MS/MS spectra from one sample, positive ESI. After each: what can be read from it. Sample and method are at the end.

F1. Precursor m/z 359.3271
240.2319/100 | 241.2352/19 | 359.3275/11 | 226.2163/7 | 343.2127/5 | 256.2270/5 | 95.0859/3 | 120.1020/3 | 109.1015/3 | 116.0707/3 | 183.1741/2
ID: Fragment formulas: 256.2270 C15H30NO2+, 240.2319 C15H30NO+, 226.2163 C14H28NO+. Likely CCCCCCCCCCCC(=O)NCCC[N+](C)(C)CC(O)CO or a close isomer (C20H43N2O3, [M]+). Class: Fatty Acyls. Retention time: 4.3 min.
Structure candidates for C20H43N2O3 [M]+, most likely first: CCCCCCCCCCCC(=O)NCCC[N+](C)(C)CC(O)CO 0.71; not listed 0.29

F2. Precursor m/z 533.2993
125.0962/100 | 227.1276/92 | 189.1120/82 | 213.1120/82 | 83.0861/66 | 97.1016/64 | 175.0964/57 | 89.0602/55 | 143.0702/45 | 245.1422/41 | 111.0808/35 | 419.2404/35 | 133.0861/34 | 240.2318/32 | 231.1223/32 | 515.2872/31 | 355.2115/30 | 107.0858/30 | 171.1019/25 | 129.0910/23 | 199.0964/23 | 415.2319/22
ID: Low-mass fragments fit 171.1019 C9H15O3+, 111.0808 C7H11O+, 107.0858 C8H11+, 97.1016 C7H13+, 89.0602 C4H9O2+, 83.0861 C6H11+. Commonly read as 89.0602 (polyethylene glycol unit), though other structures fit. Retention time: 4.3 min.

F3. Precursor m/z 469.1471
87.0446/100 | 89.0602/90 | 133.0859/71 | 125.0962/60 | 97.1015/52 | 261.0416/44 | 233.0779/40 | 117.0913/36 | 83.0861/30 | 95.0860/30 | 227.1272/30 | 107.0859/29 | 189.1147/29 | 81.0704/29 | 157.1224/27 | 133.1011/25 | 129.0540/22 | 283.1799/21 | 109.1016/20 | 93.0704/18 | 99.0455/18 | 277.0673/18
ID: Low-mass fragments fit 125.0962 C8H13O+, 117.0913 C6H13O2+, 107.0859 C8H11+, 97.1015 C7H13+, 95.0860 C7H11+, 89.0602 C4H9O2+, 87.0446 C4H7O2+, 83.0861 C6H11+. Commonly read as 89.0602 (polyethylene glycol unit), though other structures fit. Retention time: 4.3 min.

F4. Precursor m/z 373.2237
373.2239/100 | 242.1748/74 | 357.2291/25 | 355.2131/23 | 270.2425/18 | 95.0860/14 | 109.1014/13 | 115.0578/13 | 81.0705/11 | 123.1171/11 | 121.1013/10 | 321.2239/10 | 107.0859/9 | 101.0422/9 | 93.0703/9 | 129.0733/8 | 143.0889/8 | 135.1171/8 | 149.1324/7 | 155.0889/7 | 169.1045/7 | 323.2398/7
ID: Tentative formulas, best first: C20H29N4O3+, score 0.21. Precursor loses H2O to 355.2131. Low-mass fragments fit 135.1171 C10H15+, 123.1171 C9H15+, 121.1013 C9H13+, 109.1014 C8H13+, 107.0859 C8H11+, 95.0860 C7H11+, 93.0703 C7H9+, 81.0705 C6H9+. Retention time: 4.3 min.

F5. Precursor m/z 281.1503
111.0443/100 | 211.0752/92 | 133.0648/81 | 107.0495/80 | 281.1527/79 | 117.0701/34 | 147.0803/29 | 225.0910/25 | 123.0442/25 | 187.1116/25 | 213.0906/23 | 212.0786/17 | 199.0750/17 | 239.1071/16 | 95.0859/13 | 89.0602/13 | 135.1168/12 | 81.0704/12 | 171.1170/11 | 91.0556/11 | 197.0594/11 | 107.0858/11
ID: Low-mass fragments fit 135.1168 C10H15+, 123.0442 C7H7O2+, 117.0701 C9H9+, 111.0443 C6H7O2+, 107.0495 C7H7O+, 95.0859 C7H11+, 89.0602 C4H9O2+, 81.0704 C6H9+. Retention time: 4.3 min.

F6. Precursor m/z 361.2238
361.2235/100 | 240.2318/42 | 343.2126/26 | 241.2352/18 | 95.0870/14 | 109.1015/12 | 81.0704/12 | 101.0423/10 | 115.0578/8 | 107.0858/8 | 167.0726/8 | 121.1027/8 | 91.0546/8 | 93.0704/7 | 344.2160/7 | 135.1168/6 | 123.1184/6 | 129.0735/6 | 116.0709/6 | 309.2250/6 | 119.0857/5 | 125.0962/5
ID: Low-mass fragments fit 135.1168 C10H15+, 119.0857 C9H11+, 116.0709 C5H10NO2+, 109.1015 C8H13+, 107.0858 C8H11+, 93.0704 C7H9+, 91.0546 C7H7+, 81.0704 C6H9+. Commonly read as 91.0546 (benzyl or tropylium), though other structures fit. Retention time: 4.3 min.

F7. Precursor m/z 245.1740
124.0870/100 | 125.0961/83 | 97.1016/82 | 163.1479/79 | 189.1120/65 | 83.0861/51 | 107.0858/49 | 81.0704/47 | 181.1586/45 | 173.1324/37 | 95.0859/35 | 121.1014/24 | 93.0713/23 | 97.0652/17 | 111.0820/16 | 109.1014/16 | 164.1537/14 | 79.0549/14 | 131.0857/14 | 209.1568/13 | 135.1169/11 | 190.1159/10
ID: Precursor loses C4H8 to 189.1120, CH2O2 + H2O to 181.1586. Low-mass fragments fit 124.0870 C6H10N3+, 109.1014 C8H13+, 97.1016 C7H13+, 97.0652 C6H9O+, 95.0859 C7H11+, 83.0861 C6H11+, 81.0704 C6H9+. Retention time: 4.3 min.

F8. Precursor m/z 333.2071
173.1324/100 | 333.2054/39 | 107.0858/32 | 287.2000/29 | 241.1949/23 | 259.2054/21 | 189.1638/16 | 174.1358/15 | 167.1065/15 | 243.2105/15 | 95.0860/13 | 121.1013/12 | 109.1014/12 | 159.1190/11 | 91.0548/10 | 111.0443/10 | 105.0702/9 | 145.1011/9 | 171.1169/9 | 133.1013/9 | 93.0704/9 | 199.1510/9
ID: Ion C20H29O4+, likely [M+H]+ of C20H28O4; structure open. Class: Prenol lipids. Retention time: 4.3 min.
Structure candidates for C20H28O4 [M+H]+, most likely first: Gibberellin A12, C=C1CC23CC1CCC2C1(C)CCCC(C)(C(=O)O)C1C3C(=O)O 0.19; not listed 0.81

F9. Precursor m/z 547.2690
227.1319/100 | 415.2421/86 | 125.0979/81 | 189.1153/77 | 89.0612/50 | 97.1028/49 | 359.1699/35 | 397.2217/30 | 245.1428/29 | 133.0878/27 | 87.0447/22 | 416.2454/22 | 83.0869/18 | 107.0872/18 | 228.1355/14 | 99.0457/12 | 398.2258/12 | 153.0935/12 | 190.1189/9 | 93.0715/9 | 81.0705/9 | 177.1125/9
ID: Low-mass fragments fit 87.0447 C4H7O2+, 81.0705 C6H9+. Retention time: 4.3 min.

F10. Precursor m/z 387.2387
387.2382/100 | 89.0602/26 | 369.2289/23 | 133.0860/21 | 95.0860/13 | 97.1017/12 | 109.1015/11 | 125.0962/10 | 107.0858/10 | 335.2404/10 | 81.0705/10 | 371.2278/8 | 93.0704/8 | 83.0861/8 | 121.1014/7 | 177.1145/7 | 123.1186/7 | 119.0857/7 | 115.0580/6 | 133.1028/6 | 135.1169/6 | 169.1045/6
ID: Tentative formulas, best first: C20H35O7+, score 0.62. If right, neutral C20H34O7, [M+H]+. Precursor loses H2O to 369.2289. Low-mass fragments fit 109.1015 C8H13+, 107.0858 C8H11+, 97.1017 C7H13+, 95.0860 C7H11+, 93.0704 C7H9+, 89.0602 C4H9O2+, 83.0861 C6H11+, 81.0705 C6H9+. Commonly read as 89.0602 (polyethylene glycol unit), though other structures fit. Retention time: 4.3 min.

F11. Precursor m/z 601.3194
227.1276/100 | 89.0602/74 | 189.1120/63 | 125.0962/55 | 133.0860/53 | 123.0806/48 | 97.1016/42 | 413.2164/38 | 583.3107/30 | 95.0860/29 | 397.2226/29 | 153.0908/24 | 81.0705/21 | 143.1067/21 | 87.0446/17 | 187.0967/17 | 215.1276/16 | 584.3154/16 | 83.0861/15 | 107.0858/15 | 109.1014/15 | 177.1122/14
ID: Tentative formulas, best first: C30H49O12+, score 0.52; C28H50NaO12+, score 0.18; C34H49O7S+, score 0.11. If right, neutral C30H48O12, [M+H]+. Precursor loses H2O to 583.3107. Low-mass fragments fit 125.0962 C8H13O+, 123.0806 C8H11O+, 97.1016 C7H13+, 95.0860 C7H11+, 89.0602 C4H9O2+, 87.0446 C4H7O2+, 83.0861 C6H11+, 81.0705 C6H9+. Commonly read as 89.0602 (polyethylene glycol unit), though other structures fit. Retention time: 4.3 min.

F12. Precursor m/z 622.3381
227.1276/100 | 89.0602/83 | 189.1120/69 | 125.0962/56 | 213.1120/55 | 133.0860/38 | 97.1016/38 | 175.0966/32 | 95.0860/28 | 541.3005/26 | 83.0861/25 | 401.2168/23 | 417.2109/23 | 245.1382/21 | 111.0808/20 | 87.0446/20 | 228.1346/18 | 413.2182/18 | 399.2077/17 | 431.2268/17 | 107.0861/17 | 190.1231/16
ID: Low-mass fragments fit 111.0808 C7H11O+, 107.0861 C8H11+, 97.1016 C7H13+, 95.0860 C7H11+, 89.0602 C4H9O2+, 87.0446 C4H7O2+, 83.0861 C6H11+. Commonly read as 89.0602 (polyethylene glycol unit), though other structures fit. Retention time: 4.4 min.

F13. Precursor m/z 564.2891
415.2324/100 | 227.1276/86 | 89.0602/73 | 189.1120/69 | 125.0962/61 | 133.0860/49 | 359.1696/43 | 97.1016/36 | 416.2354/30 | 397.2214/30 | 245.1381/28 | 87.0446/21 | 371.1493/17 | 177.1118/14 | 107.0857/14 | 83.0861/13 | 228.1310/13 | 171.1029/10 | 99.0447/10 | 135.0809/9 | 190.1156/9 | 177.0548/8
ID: Low-mass fragments fit 135.0809 C9H11O+, 107.0857 C8H11+, 99.0447 C5H7O2+, 97.1016 C7H13+, 89.0602 C4H9O2+, 87.0446 C4H7O2+, 83.0861 C6H11+. Commonly read as 89.0602 (polyethylene glycol unit), though other structures fit. Retention time: 4.4 min.

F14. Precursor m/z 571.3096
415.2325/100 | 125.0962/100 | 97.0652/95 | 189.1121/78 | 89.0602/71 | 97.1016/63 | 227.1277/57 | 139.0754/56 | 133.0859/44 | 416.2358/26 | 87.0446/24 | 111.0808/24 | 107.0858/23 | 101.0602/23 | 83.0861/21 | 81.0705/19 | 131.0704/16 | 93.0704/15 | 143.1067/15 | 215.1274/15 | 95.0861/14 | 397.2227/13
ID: Ion C29H47O11+, likely [M+H]+ of C29H46O11; structure open. Retention time: 4.4 min.

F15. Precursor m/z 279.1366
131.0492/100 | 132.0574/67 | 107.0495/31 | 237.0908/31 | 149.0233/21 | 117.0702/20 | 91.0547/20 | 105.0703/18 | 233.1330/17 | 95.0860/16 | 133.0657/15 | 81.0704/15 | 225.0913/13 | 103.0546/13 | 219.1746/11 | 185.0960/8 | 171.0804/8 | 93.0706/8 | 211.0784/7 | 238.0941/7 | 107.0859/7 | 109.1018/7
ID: Tentative formulas, best first: C19H19O2+, score 0.58; C11H23N2O4S+, score 0.24. Assuming C19H19O2+: fragments: 131.0492 C9H7O+, 107.0495 C7H7O+. Precursor loses C3H6 to 237.0908, CH2O2 to 233.1330. Retention time: 4.4 min.

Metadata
Source: Homo sapiens
Instrument: Q Exactive
Preparation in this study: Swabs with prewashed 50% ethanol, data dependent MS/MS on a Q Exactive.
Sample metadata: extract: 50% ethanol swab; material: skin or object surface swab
Title: MS Group 4 Person 4.1 through 4.4
